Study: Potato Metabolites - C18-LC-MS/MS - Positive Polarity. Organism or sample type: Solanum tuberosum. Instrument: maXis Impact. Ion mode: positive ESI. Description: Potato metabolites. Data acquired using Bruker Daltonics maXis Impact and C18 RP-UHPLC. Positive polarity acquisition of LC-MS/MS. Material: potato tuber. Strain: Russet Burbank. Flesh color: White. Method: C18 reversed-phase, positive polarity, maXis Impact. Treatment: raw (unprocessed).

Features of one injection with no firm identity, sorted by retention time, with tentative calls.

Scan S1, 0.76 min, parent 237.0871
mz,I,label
92.0575,88,
109.0853,129,
111.0293,163,
113.1048,96,
128.0468,325,
130.0669,96,
130.9523,90,
132.0434,101,C8H6NO+ (C3H7NO3 lost)
135.0684,154,C8H9NO+•
136.0643,287,
136.0894,154,
137.9728,88,
140.0800,122,
141.1032,86,
146.0580,1000,
148.0370,101,
152.9040,99,
158.0586,81,
158.0827,86,
162.0427,86,
169.9166,86,
175.9284,83,
186.9963,111,
187.9300,103,
192.9209,86,
196.9155,83,
206.0765,92,
221.0887,94,
Interpretation: Tentative composition C11H13N2O4+. Estimated probability 0.84.
Ranked candidates for C11H12N2O4 [M+H]+: 25% Formylkynurenine, NC(CC(=O)c1ccccc1NC=O)C(=O)O | 7% 4-(2-aminophenyl)-2-formamido-4-oxobutanoic acid, Nc1ccccc1C(=O)CC(NC=O)C(=O)O | 68% something else

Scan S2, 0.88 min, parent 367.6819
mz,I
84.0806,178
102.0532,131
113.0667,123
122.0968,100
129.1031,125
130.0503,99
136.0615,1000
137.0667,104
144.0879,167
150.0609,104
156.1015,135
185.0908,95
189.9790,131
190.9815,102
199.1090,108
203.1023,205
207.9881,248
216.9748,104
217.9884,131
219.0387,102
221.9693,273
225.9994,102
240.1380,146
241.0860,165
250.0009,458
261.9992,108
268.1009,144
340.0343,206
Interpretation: Fragments with one fitting formula: 130.0503 C5H8NO3+, 129.1031 C6H13N2O+, 122.0968 C8H12N+, 84.0806 C5H10N+.

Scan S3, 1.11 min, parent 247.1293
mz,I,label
84.0455,164,
93.0407,80,
93.0906,64,
94.0638,68,
96.9024,84,
102.0571,87,
103.0552,64,C8H7+ (C2H12N2O5 lost)
107.0508,181,
116.0717,84,
118.0639,63,
120.0805,1000,C8H10N+ (C2H9NO5 lost)
121.0848,111,
121.9716,73,
130.0531,124,C8H6N2+•
137.1049,66,
138.0911,166,C8H12NO+ (C2H7NO4 lost)
144.0997,60,
149.0611,86,
156.1031,116,
166.0836,121,
168.0092,59,
171.0901,67,
184.0974,428,C9H14NO3+ (CH5NO2 lost)
185.1087,93,
190.0182,67,
204.0265,113,
226.0385,91,
230.1007,177,C10H16NO5+ (NH3 lost)
Interpretation: Tentative composition C10H19N2O5+. A better scan would help confirm this. Estimated probability 0.77.
Ranked candidates for C10H18N2O5 [M+H]+: 17% gamma-glutamylvaline, CC(C)C(NC(=O)CCC(N)C(=O)O)C(=O)O | 13% 2-amino-5-[[(1S)-1-carboxybutyl]amino]-5-oxopentanoic acid, CCCC(NC(=O)CCC(N)C(=O)O)C(=O)O | 70% something else

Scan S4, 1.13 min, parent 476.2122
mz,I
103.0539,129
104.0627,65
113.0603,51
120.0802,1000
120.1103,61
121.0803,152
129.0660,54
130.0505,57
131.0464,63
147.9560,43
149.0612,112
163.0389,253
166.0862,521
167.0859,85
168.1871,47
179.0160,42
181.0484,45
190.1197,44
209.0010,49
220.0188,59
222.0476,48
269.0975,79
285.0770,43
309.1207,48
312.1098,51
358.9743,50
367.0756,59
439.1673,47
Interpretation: Fragments with one fitting formula: 130.0505 C5H8NO3+, 120.0802 C8H10N+, 113.0603 C6H9O2+, 103.0539 C8H7+.

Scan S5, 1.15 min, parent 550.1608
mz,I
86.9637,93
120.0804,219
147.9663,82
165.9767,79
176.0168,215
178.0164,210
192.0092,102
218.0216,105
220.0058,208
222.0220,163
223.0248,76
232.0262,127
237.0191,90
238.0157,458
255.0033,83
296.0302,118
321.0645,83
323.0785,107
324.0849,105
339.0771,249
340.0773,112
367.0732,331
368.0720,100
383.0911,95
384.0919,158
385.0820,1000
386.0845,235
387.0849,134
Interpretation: Ranked ion formulas (unconfirmed): C22H32NO13S+ 0.19. Fragments with one fitting formula: 120.0804 C8H10N+.

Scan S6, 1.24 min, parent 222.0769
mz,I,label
77.0381,69,C6H5+ (C5H7NO4 lost)
89.0378,83,C7H5+ (C4H7NO4 lost)
100.0236,70,
101.0239,133,C4H5O3+ (C7H7NO lost)
107.0476,192,
108.0520,72,
111.0418,74,
112.9578,85,
117.0334,66,C8H5O+ (C3H7NO3 lost)
117.0570,80,
130.0640,68,C9H8N+ (C2H4O4 lost)
131.0536,55,
131.0741,69,
132.0786,54,
133.0561,68,
135.0416,58,
135.0580,74,
137.0749,58,
143.0321,72,
147.0679,139,C9H9NO+•
148.0744,203,
165.9972,69,
176.0707,1000,C10H10NO2+ (CH2O2 lost)
177.0750,164,
178.0462,70,
183.0179,72,
204.0746,64,
222.0736,110,C11H12NO4+ (precursor)
Interpretation: Ion C11H12NO4+, likely [M+H]+ of C11H11NO4; structure open. Estimated probability 0.76.

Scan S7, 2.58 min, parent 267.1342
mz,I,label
84.0418,95,
93.0758,194,
98.9902,106,
103.0517,109,
104.0748,76,
112.0856,73,
113.9627,83,
120.0824,98,
121.0644,1000,C8H9O+ (C5H10N2O3 lost)
130.0492,209,C5H8NO3+ (C8H11NO lost)
130.0957,75,
131.0022,75,
136.0666,66,
138.0844,66,
139.9999,71,
146.0632,136,
164.9868,71,
169.1036,70,
173.0670,81,
177.0029,95,
177.0483,75,
183.1002,76,C10H15O3+ (C3H4N2O lost)
192.0710,73,
207.0164,83,
214.9934,73,
233.9262,73,
244.0601,66,
250.1006,71,
Interpretation: Ion C13H19N2O4+, likely [M+H]+ of C13H18N2O4; structure open. Estimated probability 0.76.
Ranked candidates for C13H18N2O4 [M+H]+: 15% gamma-glutamyltyramine, NC(CCC(=O)NCCc1ccc(O)cc1)C(=O)O | 14% NC(=O)CCC(NCCc1ccc(O)cc1)C(=O)O | 4% CC(NC(=O)CCC(N)C(=O)O)c1ccc(O)cc1 (in silico) | 67% something else

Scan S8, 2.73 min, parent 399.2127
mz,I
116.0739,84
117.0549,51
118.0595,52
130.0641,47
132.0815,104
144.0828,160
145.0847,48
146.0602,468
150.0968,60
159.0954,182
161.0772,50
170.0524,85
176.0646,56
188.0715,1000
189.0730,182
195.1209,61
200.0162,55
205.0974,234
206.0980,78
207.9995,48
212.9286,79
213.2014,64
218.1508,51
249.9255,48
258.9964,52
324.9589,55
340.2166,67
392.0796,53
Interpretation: Fragments with one fitting formula: 132.0815 C9H10N+, 117.0549 C5H9O3+.

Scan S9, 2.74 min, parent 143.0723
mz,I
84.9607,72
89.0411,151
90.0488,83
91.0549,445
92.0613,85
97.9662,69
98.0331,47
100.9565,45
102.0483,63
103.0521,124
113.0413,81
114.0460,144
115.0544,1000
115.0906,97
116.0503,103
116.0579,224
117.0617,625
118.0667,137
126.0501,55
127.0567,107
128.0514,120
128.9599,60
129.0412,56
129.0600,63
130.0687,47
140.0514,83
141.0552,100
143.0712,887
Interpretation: Losses from the precursor: 3 H2O to 89.0411. Fragments with one fitting formula: 141.0552 C7H9O3+, 116.0503 C8H6N+, 115.0544 C9H7+, 91.0549 C7H7+.

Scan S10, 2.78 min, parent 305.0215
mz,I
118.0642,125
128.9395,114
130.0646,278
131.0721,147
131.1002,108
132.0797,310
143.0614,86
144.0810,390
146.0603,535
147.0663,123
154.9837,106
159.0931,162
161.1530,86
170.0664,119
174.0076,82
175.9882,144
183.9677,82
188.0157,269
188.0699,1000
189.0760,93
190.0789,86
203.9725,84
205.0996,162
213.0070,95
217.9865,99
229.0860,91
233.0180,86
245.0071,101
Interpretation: Fragments with one fitting formula: 130.0646 C9H8N+.

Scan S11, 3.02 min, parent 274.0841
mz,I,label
95.0635,105,
95.0887,102,
128.0357,94,
128.0537,74,
130.0696,81,
133.0539,115,
147.1252,77,
152.9875,67,
157.0798,67,
158.0771,63,
160.0388,96,C9H6NO2+ (C4H6N2O2 lost)
167.9665,70,
173.0751,110,
174.0590,136,
176.0708,138,C10H10NO2+ (C3H2N2O2 lost)
176.9813,63,
182.0652,107,
183.0691,63,
186.0549,146,C11H8NO2+ (C2H4N2O2 lost)
187.0621,63,
200.0845,65,
201.0644,68,C11H9N2O2+ (C2H3NO2 lost)
203.0831,172,
213.0663,130,C12H9N2O2+ (CH3NO2 lost)
228.0764,1000,C12H10N3O2+ (CH2O2 lost)
229.0784,149,
230.0914,186,C12H12N3O2+ (CO2 lost)
274.0827,164,C13H12N3O4+ (precursor)
Interpretation: Tentative composition C13H12N3O4+. A better scan would help confirm this. Estimated probability 0.80.

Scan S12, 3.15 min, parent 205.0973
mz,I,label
91.0548,254,C7H7+ (C4H6N2O2 lost)
115.0541,330,C9H7+ (C2H6N2O2 lost)
116.0494,53,C8H6N+ (C3H7NO2 lost)
116.0578,47,
117.0572,146,C8H7N+•
117.0980,51,
118.0650,1000,C8H8N+ (C3H5NO2 lost)
119.0679,213,
120.0839,54,
129.0502,107,
130.0638,214,
131.0501,61,C9H7O+ (C2H6N2O lost)
132.0796,215,
133.0859,72,
136.0731,57,
140.0471,120,
142.0636,294,
143.0714,540,
144.0433,78,C9H6NO+ (C2H7NO lost)
144.0801,386,C10H10N+ (CH3NO2 lost)
145.0878,97,
146.0597,487,C9H8NO+ (C2H5NO lost)
147.0636,105,
159.0887,140,
170.0582,164,
188.0091,50,
188.0710,70,C11H10NO2+ (NH3 lost)
190.1210,83,
Interpretation: Ion C11H13N2O2+, likely [M+H]+ of C11H12N2O2; structure open. A better scan would help confirm this. Estimated probability 0.92.
Ranked candidates for C11H12N2O2 [M+H]+: 30% Tryptophan, NC(Cc1c[nH]c2ccccc12)C(=O)O | 70% something else

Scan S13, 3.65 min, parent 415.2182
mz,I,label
84.0459,264,
116.0712,470,C5H10NO2+
118.0358,137,
143.1173,452,C7H15N2O+
144.1235,131,
156.1043,175,
157.1316,306,
163.0393,164,C9H7O3+
171.1181,177,
175.0767,146,
183.1123,326,C9H15N2O2+
185.1278,164,C9H17N2O2+
188.1126,168,
196.0575,271,
201.1233,1000,C9H17N2O3+
202.1265,228,
212.1315,131,C14H16N2+•
213.0863,140,C9H13N2O4+
227.1003,373,
229.1206,315,C15H17O2+ (C3H14N4O5 lost)
230.1179,155,
238.0682,124,C6H12N3O7+ (C12H19N lost)
241.0938,120,C9H13N4O4+ (C9H18O3 lost)
247.0764,144,
279.1525,124,
301.1484,135,C12H21N4O5+ (C6H10O2 lost)
354.1123,155,
388.2974,120,
Interpretation: Tentative composition C18H31N4O7+. Estimated probability 0.56.

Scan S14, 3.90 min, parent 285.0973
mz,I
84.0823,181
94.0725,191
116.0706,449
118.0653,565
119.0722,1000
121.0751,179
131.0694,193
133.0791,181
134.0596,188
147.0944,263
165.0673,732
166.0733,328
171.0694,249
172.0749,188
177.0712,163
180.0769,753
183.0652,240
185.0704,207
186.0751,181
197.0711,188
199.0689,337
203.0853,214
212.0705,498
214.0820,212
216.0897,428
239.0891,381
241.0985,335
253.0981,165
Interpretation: Fragments with one fitting formula: 118.0653 C8H8N+, 116.0706 C5H10NO2+.

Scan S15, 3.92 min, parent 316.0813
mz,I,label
86.0989,41,
109.0308,61,
120.0810,94,C8H10N+ (C8H4O6 lost)
121.0279,1000,C7H5O2+ (C9H9NO4 lost)
127.0410,86,
139.0393,464,C7H7O3+ (C9H7NO3 lost)
144.0844,41,
145.0487,132,C6H9O4+ (C10H5NO2 lost)
160.0401,56,C9H6NO2+ (C7H8O4 lost)
199.0652,77,
199.1765,48,
214.0879,48,
224.0724,49,
225.0881,70,
242.0813,73,C14H12NO3+ (C2H2O3 lost)
270.0763,995,C15H12NO4+ (CH2O2 lost)
271.0779,135,
316.0814,348,C16H14NO6+ (precursor)
Interpretation: Ion C16H14NO6+, likely [M+H]+ of C16H13NO6; structure open. Estimated probability 0.76.

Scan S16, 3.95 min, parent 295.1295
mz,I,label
80.0638,60,
84.0487,72,
91.0547,154,C7H7+
93.0695,121,C7H9+
103.0531,135,C8H7+ (C6H12N2O5 lost)
107.0515,63,
108.0307,61,
110.0704,146,
119.0497,212,C8H7O+ (C6H12N2O4 lost)
119.0712,57,C5H11O3+ (C9H8N2O2 lost)
119.8552,61,
120.0811,661,C8H10N+ (C6H9NO5 lost)
121.0664,83,
122.0639,64,
129.1021,109,C6H13N2O+ (C8H6O4 lost)
131.0506,190,
136.0756,1000,C8H10NO+ (C6H9NO4 lost)
136.1198,70,
137.0784,177,
146.0598,65,C9H8NO+ (C5H11NO4 lost)
159.0831,58,
162.0908,66,C10H12NO+ (C4H7NO4 lost)
186.0916,139,C12H12NO+ (C2H7NO4 lost)
192.1012,69,C11H14NO2+ (C3H5NO3 lost)
211.0469,59,
221.1093,68,
232.0994,59,
252.1194,60,
Interpretation: Ion C14H19N2O5+, likely [M+H]+ of C14H18N2O5; structure open. Likely class: Carboxylic acids and derivatives. Estimated probability 0.82.

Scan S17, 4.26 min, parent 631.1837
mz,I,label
84.0478,47,
102.0563,47,
121.1080,39,
122.0287,53,
145.0536,39,
163.0455,58,
187.1429,39,
195.0283,44,C9H7O5+
215.1389,51,
229.0692,70,
245.0629,42,C8H14NaO7+
316.0835,61,
317.0850,52,
318.0862,62,
347.0930,46,
352.0575,46,
359.1816,38,C19H28NaO5+
383.2265,42,
467.1237,42,C14H27O17+ (C11H9Na lost)
469.1369,44,
479.1352,528,C17H28NaO14+ (C8H8O3 lost)
480.1398,112,
481.1535,66,
499.1307,44,C18H27O16+ (C7H9NaO lost)
534.2273,39,
613.4216,38,
616.8934,38,
631.1842,1000,C25H36NaO17+ (precursor)
Interpretation: Tentative composition C25H36NaO17+. Estimated probability 0.79.

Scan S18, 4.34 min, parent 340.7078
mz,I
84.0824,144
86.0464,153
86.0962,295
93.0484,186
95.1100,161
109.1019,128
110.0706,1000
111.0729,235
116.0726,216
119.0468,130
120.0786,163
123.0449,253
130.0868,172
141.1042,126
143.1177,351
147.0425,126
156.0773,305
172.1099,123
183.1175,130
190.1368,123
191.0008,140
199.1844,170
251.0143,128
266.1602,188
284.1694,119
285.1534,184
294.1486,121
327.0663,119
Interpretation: Fragments with one fitting formula: 130.0868 C6H12NO2+, 123.0449 C7H7O2+, 110.0706 C5H8N3+, 109.1019 C8H13+, 86.0962 C5H12N+.

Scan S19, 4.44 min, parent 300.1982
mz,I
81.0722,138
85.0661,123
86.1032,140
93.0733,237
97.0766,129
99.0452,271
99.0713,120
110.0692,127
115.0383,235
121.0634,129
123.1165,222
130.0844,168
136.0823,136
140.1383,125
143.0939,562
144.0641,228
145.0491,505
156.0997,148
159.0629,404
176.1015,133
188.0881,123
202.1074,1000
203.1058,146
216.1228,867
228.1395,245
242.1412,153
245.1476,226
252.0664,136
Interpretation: Fragments with one fitting formula: 123.1165 C9H15+, 97.0766 C5H9N2+.
